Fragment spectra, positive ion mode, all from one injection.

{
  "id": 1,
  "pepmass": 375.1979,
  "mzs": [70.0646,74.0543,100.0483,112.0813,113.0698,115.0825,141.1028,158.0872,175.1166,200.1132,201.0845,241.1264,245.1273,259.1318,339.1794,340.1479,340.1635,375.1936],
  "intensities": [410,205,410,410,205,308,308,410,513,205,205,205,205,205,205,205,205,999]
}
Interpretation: Losses from the precursor: H2O + NH3 to 340.1635, 2 H2O to 339.1794. Small ions: 70.0646 C4H8N+. Commonly read as 70.0646 (proline immonium), though other structures fit. No confident formula. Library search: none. Eluted at 6.3 min.

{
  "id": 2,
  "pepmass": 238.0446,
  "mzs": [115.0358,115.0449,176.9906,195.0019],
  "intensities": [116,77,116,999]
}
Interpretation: Tentatively glycerol-3-phosphoethanolamine, NCCOP(=O)(O)OCC(O)CO (C5H14NO6P, [M+Na]+). Class: Glycerophospholipids. (p = 0.60). Eluted at 6.4 min.
Assigned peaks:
  195.0019 C3H9NaO6P+ loss of C2H5N
  115.0358 C3H8NaO3+ loss of C2H6NO3P
Possible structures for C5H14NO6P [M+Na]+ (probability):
  glycerol-3-phosphoethanolamine, NCCOP(=O)(O)OCC(O)CO: 0.60
  other: 0.40

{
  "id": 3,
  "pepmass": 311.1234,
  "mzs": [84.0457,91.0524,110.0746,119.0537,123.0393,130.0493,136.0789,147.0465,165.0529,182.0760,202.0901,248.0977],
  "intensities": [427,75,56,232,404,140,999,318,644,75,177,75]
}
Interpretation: The ion is C14H19N2O6+. This scan alone may not settle the call. Some main peaks are unassigned, so the spectrum may be mixed. Eluted at 6.4 min.

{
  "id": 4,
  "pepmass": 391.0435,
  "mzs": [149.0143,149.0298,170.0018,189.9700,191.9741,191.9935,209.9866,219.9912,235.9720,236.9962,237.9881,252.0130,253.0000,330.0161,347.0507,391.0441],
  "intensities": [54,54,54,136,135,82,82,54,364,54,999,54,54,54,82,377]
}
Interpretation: Likely inorganic or metal-containing ion. This scan alone may not settle the call. (p = 0.78). Eluted at 6.4 min.

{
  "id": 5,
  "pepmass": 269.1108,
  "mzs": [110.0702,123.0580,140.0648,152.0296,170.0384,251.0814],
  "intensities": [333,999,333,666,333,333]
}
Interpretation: The ion is C10H18N2NaO5+. This ion alone may not settle the call. Some main peaks are unassigned, so the spectrum may be mixed. Eluted at 6.3 min.

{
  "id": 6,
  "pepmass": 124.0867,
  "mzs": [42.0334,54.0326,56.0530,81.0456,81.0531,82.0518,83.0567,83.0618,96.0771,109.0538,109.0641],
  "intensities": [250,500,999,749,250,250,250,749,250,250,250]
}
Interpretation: Small ions: 81.0456 C4H5N2+, 54.0326 C3H4N+, 42.0334 C2H4N+. No confident formula. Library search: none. Eluted at 6.3 min.

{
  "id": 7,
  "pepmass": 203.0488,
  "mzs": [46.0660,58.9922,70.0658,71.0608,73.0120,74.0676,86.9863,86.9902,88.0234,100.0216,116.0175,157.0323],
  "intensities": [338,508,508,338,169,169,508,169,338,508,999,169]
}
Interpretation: The ion is C7H11N2O3S+. This scan alone may not settle the call. (p = 0.96). Eluted at 6.3 min.
Assigned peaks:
  116.0175 C4H6NOS+ loss of C3H5NO2
  100.0216 C4H6NS+ loss of C3H5NO3
  86.9902 C3H3OS+ loss of C4H8N2O2
  71.0608 C3H7N2+ loss of C4H4O3S
  70.0658 C4H8N+ loss of C3H3NO3S
  46.0660 C2H8N+ loss of C5H3NO3S
Possible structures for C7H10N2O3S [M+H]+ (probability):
  CC1=NC(C(=O)NCC(=O)O)CS1 (in silico): 0.17
  other: 0.83

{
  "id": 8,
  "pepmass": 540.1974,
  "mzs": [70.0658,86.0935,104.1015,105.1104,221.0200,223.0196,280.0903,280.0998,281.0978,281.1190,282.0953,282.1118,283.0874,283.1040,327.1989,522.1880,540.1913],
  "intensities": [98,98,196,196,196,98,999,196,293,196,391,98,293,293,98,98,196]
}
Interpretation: Small ions: 70.0658 C4H8N+. Formula candidates: C25H35NO10P+ (score 0.28, explains 84%). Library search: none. Eluted at 6.3 min.

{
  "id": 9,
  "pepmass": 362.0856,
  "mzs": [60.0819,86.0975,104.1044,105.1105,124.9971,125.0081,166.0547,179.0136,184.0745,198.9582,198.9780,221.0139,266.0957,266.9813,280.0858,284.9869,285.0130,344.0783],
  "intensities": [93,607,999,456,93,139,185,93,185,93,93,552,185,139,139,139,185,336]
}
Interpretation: Small ions: 86.0975 C5H12N+, 60.0819 C3H10N+. No confident formula. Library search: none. The spectrum may be mixed. Eluted at 6.3 min.

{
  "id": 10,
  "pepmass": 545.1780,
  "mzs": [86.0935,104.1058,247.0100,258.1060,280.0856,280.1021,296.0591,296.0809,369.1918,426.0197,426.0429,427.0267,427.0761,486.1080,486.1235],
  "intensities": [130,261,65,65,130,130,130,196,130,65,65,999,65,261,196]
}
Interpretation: Losses from the precursor: C3H9N to 486.1080. Small ions: 104.1058 C5H14NO+. Commonly read as 104.1058 (choline), though other structures fit. No confident formula. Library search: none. Eluted at 6.3 min.

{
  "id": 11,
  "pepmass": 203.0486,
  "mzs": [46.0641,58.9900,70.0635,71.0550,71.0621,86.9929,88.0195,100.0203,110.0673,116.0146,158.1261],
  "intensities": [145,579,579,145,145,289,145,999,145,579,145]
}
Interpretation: The ion is C7H11N2O3S+. This scan alone may not settle the call. Eluted at 6.3 min.

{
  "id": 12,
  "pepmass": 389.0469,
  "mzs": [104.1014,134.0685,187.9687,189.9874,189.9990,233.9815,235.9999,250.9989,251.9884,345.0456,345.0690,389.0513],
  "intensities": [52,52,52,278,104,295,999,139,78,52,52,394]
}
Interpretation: Formula candidates: C10H15N4NaO9P+ (score 0.32, explains 86%). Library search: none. Eluted at 6.3 min.

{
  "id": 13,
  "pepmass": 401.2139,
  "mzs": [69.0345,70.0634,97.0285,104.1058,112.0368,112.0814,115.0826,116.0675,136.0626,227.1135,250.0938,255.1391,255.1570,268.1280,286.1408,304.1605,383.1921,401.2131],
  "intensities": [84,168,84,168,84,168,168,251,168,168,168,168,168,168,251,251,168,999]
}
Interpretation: C16H29N6O6+; most likely C16H28N6O6 as [M+H]+. No structure assigned. Class: Polypeptides. This scan alone may not settle the call. (p = 0.93). Eluted at 6.4 min.
Assigned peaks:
  401.2131 precursor
  304.1605 C11H22N5O5+ loss of C5H7NO
  286.1408 C12H20N3O5+ loss of C4H9N3O
  268.1280 C12H18N3O4+ loss of C4H11N3O2
  255.1570 C10H19N6O2+ loss of C6H10O4
  255.1391 C6H19N6O5+ loss of C10H10O
  227.1135 C9H15N4O3+ loss of C7H14N2O3
  136.0626 C5H6N5+
  97.0285 C5H5O2+
  69.0345 C4H5O+

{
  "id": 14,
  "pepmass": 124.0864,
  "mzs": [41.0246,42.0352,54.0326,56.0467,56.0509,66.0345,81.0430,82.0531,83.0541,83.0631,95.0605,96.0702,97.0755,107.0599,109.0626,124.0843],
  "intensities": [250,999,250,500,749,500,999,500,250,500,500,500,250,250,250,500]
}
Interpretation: Losses from the precursor: NH3 to 107.0599, HCN to 97.0755. Small ions: 95.0605 C5H7N2+, 66.0345 C4H4N+, 54.0326 C3H4N+, 42.0352 C2H4N+. No confident formula. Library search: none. Eluted at 6.4 min.

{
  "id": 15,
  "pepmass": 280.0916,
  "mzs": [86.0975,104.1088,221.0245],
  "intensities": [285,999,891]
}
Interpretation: The ion is C8H20NNaO6P+. This ion alone may not settle the call. Some main peaks are unassigned, so the spectrum may be mixed. Eluted at 6.3 min.

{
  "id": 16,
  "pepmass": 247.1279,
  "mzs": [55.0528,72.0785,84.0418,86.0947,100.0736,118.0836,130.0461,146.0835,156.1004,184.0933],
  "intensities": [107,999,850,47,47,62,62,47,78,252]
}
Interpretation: Ion formula probably C10H19N2O5+. This scan alone may not settle the call. Some main peaks are unassigned, so the spectrum may be mixed. Eluted at 6.3 min.

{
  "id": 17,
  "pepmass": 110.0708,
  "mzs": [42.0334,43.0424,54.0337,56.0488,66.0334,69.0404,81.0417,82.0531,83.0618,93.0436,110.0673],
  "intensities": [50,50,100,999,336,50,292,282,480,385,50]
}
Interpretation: C5H8N3+; most likely C5H7N3 as [M+H]+. No structure assigned. (p = 0.85). Eluted at 6.4 min.
Assigned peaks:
  93.0436 C5H5N2+ loss of NH3
  66.0334 C4H4N+ loss of CH4N2
  56.0488 C3H6N+ loss of C2H2N2
  54.0337 C3H4N+ loss of C2H4N2
  42.0334 C2H4N+ loss of C3H4N2

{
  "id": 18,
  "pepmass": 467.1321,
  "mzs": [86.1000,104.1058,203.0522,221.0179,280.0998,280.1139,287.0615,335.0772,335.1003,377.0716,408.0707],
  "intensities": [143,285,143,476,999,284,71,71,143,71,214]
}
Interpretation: Ion formula probably C16H24N6NaO7S+. This ion alone may not settle the call. (p = 0.71). Eluted at 6.3 min.

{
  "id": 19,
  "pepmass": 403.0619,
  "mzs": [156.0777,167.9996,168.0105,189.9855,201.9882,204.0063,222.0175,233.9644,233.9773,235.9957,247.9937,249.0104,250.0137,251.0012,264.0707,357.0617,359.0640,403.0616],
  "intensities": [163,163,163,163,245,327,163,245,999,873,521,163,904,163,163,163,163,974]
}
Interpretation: Ion formula probably C12H21KNaO11+. This ion alone may not settle the call. Eluted at 6.4 min.

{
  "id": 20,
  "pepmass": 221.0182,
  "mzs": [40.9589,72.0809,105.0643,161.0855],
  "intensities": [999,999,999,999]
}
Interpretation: The ion is C5H11NaO6P+. Possibly formed in the source. Some main peaks are unassigned, so the spectrum may be mixed. Eluted at 6.3 min.

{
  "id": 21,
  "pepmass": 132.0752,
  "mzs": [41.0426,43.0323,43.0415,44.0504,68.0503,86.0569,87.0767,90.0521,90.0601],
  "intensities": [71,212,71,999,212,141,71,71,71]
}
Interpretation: No confident formula. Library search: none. Eluted at 6.3 min.

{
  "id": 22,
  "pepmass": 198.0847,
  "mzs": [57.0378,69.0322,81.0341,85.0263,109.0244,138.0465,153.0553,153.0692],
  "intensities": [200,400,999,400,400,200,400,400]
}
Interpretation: [M+Na]+ of C6H13N3O3, probably Citrulline, NC(=O)NCCCC(N)C(=O)O. Class: Carboxylic acids and derivatives. This ion alone may not settle the call. (p = 0.87). Eluted at 6.3 min.
Assigned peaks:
  85.0263 C2H6NaO2+ loss of C4H7N3O
  81.0341 C5H5O+ loss of CH8N3NaO2

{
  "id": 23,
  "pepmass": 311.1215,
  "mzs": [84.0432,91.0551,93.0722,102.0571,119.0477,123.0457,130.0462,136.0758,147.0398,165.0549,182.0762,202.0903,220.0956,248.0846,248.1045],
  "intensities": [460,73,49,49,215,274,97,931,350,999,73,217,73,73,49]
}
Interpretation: [M+H]+ of C14H18N2O6, probably Glutamyltyrosine, NC(CCC(=O)NC(Cc1ccc(O)cc1)C(=O)O)C(=O)O. Class: Carboxylic acids and derivatives. (p = 0.88). Eluted at 6.3 min.
Assigned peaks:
  220.0956 C12H14NO3+ loss of C2H5NO3
  165.0549 C9H9O3+ loss of C5H10N2O3
  147.0398 C4H7N2O4+ loss of C10H12O2
  136.0758 C8H10NO+ tyrosine immonium
  119.0477 C8H7O+ loss of C6H12N2O5
  91.0551 C7H7+ benzyl/tropylium
  84.0432 C4H6NO+
Possible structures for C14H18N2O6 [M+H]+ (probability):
  Glutamyltyrosine, NC(CCC(=O)NC(Cc1ccc(O)cc1)C(=O)O)C(=O)O: 0.88
  other: 0.12

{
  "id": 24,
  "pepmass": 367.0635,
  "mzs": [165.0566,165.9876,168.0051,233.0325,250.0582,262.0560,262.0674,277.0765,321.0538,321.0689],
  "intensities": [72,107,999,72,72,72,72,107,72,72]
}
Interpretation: Formula candidates: C10H16N4O9P+ (score 0.23, explains 88%). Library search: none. Eluted at 6.3 min.

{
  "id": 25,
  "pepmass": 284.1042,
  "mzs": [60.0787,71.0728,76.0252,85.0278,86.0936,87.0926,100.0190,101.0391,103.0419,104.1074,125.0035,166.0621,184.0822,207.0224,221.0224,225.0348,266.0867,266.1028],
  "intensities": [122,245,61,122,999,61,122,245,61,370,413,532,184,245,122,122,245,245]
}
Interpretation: Small ions: 104.1074 C5H14NO+, 101.0391 C8H5+, 87.0926 C4H11N2+. Commonly read as 104.1074 (choline), though other structures fit. No confident formula. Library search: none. Eluted at 6.3 min.

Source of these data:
Organism or sample type: Homo sapiens
Mass spectrometer: ABI Sciex 6600 TripleTOF
Study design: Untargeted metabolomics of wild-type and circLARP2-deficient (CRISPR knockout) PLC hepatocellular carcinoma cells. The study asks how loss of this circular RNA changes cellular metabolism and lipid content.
Sample: genotype: wild type; strain: PLC/PRF/5 (PLC) hepatocellular carcinoma cell line; material: Cultured cells; chromatography: HILIC; ACQUITY UPLC BEH Amide (100 x 2.1mm,1.7um)
Dataset: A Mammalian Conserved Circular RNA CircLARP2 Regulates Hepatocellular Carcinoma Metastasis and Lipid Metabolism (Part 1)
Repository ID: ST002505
